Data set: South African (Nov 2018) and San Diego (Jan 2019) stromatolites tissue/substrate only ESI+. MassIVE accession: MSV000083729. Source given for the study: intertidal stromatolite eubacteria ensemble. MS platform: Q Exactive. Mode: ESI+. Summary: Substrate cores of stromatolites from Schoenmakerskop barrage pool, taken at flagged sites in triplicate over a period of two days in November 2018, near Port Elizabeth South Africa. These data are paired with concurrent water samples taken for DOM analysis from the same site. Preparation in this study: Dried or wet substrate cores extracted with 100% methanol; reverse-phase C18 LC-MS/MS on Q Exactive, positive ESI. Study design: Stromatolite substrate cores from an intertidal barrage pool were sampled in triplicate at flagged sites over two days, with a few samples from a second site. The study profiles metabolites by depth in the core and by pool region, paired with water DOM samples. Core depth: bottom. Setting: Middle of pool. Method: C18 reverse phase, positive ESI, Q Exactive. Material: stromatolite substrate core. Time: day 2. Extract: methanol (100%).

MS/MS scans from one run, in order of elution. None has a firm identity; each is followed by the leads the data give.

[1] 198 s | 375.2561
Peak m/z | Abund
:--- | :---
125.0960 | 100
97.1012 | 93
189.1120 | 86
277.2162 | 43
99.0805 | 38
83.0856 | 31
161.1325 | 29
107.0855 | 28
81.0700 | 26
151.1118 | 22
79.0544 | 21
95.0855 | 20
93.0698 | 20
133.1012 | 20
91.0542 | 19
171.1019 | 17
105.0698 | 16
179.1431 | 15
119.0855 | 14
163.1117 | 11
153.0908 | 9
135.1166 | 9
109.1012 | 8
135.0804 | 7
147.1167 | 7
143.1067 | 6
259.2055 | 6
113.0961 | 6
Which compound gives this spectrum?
Formula candidates: C20H39O4S+ (score 0.53, explains 100%). If right, neutral C20H38O4S, [M+H]+. Small ions: 161.1325 C12H17+, 125.0960 C8H13O+, 99.0805 C6H11O+, 97.1012 C7H13+, 83.0856 C6H11+.

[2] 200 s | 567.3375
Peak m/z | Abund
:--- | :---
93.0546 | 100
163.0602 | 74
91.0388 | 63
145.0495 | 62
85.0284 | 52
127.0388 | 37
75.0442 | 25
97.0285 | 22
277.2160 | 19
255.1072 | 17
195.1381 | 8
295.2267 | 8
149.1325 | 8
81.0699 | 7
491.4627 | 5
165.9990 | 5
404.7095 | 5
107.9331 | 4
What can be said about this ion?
Tentative composition C27H51O12+.

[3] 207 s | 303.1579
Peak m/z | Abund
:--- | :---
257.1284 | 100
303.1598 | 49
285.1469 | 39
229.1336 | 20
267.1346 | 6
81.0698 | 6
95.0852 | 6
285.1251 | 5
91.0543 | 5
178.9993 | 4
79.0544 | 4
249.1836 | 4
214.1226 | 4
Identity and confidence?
Tentative composition C16H24NaO4+. A better scan would help confirm this. Some main peaks are unassigned, so the spectrum may be mixed.

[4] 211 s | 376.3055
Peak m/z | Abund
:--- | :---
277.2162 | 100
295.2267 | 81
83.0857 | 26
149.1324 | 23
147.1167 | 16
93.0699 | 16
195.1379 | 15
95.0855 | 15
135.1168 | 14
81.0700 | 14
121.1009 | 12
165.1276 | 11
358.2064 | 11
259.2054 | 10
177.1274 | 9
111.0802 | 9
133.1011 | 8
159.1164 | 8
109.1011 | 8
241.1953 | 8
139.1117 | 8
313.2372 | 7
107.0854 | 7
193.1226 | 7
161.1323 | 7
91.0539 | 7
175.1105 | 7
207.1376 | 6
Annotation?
Assigned ions: 295.2267 C18H31O3+, 277.2162 C18H29O2+, 83.0857 C6H11+. C20H42NO5+; most likely C20H38O5 as [M+NH4]+. No structure assigned.
Candidates for C20H38O5 [M+NH4]+, with the chance of each: 9,13-dihydroxy-12-ethoxy-10-octadecenoic acid, CCCCCC(O)C(C=CC(O)CCCCCCCC(=O)O)OCC 18%; 9-ethoxy-12,13-dihydroxyoctadec-10-enoic acid, CCCCCC(O)C(O)C=CC(CCCCCCCC(=O)O)OCC 7%; 13,14-dihydro Prostaglandin F1-alpha, CCCCCC(O)CCC1C(O)CC(O)C1CCCCCCC(=O)O 5%; 11,13-dimethoxy-12-hydroxy-9-octadecenoic acid, CCCCCC(OC)C(O)C(C=CCCCCCCCC(=O)O)OC 4%; 9,10-dimethoxy-13-hydroxy-11-octadecenoic acid, CCCCCC(O)C=CC(OC)C(CCCCCCCC(=O)O)OC 4%; other 62%

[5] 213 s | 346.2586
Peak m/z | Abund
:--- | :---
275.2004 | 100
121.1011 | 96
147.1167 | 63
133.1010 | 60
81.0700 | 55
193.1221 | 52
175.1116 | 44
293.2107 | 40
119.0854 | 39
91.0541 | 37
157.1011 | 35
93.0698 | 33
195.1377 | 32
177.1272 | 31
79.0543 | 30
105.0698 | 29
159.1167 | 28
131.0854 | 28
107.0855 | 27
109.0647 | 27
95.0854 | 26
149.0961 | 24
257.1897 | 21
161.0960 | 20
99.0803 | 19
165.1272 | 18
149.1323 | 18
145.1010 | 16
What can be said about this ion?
Peaks explained: 275.2004 C18H27O2+, 121.1011 C9H13+. C18H36NO5+; most likely C18H32O5 as [M+NH4]+. No structure assigned.

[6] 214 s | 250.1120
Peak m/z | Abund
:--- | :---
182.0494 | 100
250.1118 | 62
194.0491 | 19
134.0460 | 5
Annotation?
Fragments: 194.0491 C7H8N5S+, 182.0494 C6H8N5S+, 134.0460 C5H4N5+. [M+H]+ of C11H15N5S; best candidate, uncertain: N-(3-methylbut-2-enyl)-2-methylsulfanyl-7H-purin-6-amine, CSc1nc(NCC=C(C)C)c2[nH]cnc2n1.
Candidates for C11H15N5S [M+H]+, with the chance of each: N-(3-methylbut-2-enyl)-2-methylsulfanyl-7H-purin-6-amine, CSc1nc(NCC=C(C)C)c2[nH]cnc2n1 61%; other 39%

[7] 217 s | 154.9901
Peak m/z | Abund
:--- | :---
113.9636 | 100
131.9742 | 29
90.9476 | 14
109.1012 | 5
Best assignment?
Probably not a sample metabolite as such: iron adduct ion, FeC4H7N2O+.

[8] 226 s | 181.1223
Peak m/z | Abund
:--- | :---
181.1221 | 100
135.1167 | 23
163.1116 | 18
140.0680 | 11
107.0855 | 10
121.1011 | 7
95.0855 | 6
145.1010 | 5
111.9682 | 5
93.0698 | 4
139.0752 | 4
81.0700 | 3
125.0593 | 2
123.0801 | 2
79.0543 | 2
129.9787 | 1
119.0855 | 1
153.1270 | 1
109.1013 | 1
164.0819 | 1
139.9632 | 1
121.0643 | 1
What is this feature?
Fragment formulas: 163.1116 C11H15O+, 135.1167 C10H15+, 121.1011 C9H13+, 107.0855 C8H11+. [M+H]+ of C11H16O2, probably Dihydroactinidiolide, CC1(C)CCCC2(C)OC(=O)C=C12.
Candidates for C11H16O2 [M+H]+, with the chance of each: Dihydroactinidiolide, CC1(C)CCCC2(C)OC(=O)C=C12 82%; other 18%
